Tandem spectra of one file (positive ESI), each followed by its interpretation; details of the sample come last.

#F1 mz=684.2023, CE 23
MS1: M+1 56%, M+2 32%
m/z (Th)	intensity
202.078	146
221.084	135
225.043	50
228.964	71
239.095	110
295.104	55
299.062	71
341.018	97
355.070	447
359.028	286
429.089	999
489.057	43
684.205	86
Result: Reads as siloxane background ion. Retention 1607 s.

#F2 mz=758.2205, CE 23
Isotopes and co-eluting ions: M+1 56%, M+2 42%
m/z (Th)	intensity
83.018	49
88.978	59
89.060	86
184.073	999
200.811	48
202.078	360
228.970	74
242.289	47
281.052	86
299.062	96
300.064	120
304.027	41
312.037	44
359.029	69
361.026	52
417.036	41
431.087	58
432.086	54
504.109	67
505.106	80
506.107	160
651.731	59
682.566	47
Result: Reads as siloxane background ion. This scan alone may not settle the call. Retention 1607 s.

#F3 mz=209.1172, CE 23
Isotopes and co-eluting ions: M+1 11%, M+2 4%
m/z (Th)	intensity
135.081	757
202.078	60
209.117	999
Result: Likely formula C12H16O3 ([M+H]+, ion C12H17O3+). Retention 1605 s.
Fragment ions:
- 135.081: C9H11O+ (C3H6O2 lost)
- 209.117: C12H17O3+ precursor

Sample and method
Organism or sample type: Homo sapiens
Acquired on: Thermo Orbitrap Exploris 240
Study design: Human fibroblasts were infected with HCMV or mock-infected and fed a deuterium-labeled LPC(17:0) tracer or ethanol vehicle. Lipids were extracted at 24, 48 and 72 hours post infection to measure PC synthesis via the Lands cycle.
Treatment: HCMV infection (TB40/E-GFP)
Strain: HFF-hTERT fibroblasts
Material: cultured fibroblast cells
Time: 72 hours post infection
Sample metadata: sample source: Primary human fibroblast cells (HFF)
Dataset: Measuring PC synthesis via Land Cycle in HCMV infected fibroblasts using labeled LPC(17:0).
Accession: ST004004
